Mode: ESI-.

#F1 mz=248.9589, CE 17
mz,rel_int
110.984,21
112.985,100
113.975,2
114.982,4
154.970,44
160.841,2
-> Reads as inorganic or metal-containing ion. RT = 7.7 min

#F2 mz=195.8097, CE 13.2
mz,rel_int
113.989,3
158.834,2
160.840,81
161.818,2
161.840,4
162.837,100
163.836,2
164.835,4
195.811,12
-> Reads as inorganic or metal-containing ion. RT = 7.8 min

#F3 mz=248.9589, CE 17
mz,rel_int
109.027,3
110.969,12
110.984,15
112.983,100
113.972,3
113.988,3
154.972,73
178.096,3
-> Reads as inorganic or metal-containing ion. RT = 8.1 min

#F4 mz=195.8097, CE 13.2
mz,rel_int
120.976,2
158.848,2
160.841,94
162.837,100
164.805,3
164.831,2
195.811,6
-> Reads as inorganic or metal-containing ion. RT = 8.4 min

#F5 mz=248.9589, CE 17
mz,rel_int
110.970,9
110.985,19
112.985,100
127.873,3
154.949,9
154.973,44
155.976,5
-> Reads as inorganic or metal-containing ion. RT = 8.5 min

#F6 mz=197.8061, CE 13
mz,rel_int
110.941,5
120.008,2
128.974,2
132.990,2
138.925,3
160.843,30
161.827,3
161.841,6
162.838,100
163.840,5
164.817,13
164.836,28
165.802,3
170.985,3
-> Reads as inorganic or metal-containing ion. RT = 9.1 min

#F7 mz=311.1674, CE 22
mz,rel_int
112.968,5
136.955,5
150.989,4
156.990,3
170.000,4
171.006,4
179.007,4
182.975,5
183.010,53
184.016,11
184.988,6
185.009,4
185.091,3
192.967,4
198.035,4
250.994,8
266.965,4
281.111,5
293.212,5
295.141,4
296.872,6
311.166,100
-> Ion C17H27O3S-, likely [M-H]- of C17H28O3S; structure open. Class: Benzene and substituted derivatives. RT = 12.0 min.
Possible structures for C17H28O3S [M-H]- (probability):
  4-undecylbenzenesulfonic acid, CCCCCCCCCCCc1ccc(S(=O)(=O)O)cc1 (0.36)
  4-undecan-3-ylbenzenesulfonic acid, CCCCCCCCC(CC)c1ccc(S(=O)(=O)O)cc1 (0.04)
  other (0.60)
Annotated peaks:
  183.010 = C8H7O3S-
  311.166 = C17H27O3S- precursor

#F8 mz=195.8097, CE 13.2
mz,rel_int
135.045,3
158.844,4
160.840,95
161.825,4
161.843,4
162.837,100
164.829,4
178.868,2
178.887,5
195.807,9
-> Reads as inorganic or metal-containing ion. RT = 12.8 min

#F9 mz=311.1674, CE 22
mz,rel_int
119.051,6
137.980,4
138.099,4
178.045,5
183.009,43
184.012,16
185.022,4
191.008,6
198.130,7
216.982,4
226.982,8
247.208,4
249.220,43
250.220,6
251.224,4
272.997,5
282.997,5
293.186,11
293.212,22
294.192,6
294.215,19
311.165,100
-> Best ion formula, uncertain: C17H27O3S-. A better scan would help confirm this. Some main peaks are unassigned, so the spectrum may be mixed. RT = 12.8 min

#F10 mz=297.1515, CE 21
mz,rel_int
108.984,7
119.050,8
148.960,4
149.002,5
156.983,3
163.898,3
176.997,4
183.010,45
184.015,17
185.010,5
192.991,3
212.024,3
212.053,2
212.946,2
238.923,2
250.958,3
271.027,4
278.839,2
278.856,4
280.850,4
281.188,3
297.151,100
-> Best ion formula, uncertain: C16H25O3S-. The call may need more than this one scan. RT = 13.4 min.
Annotated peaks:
  183.010 = C8H7O3S-
  297.151 = C16H25O3S- precursor

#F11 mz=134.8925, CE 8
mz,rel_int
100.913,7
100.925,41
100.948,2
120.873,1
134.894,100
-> Reads as inorganic or metal-containing ion. A better scan would help confirm this. RT = 13.9 min

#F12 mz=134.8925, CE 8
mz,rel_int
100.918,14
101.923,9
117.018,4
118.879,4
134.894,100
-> Reads as inorganic or metal-containing ion. A better scan would help confirm this. RT = 14.5 min

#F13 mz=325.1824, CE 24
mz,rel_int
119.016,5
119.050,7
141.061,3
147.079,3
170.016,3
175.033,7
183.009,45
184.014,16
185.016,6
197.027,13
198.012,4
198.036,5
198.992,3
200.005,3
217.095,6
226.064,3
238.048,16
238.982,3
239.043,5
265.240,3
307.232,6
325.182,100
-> Ion C18H29O3S-, likely [M-H]- of C18H30O3S; structure open. RT = 14.8 min

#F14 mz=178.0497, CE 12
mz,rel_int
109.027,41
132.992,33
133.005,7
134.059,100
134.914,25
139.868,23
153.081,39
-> Best ion formula, uncertain: C9H8NO3-. RT = 15.0 min

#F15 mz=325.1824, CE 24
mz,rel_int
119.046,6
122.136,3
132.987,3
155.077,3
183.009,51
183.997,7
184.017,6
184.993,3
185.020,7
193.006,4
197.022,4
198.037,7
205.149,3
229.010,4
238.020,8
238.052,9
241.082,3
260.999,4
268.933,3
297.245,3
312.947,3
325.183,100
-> Ion C18H29O3S-, likely [M-H]- of C18H30O3S; structure open. RT = 15.2 min

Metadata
Species: Homo sapiens
Acquired on: Agilent 6550 QTOF
Material: follicular fluid
Method: HILIC negative mode
Run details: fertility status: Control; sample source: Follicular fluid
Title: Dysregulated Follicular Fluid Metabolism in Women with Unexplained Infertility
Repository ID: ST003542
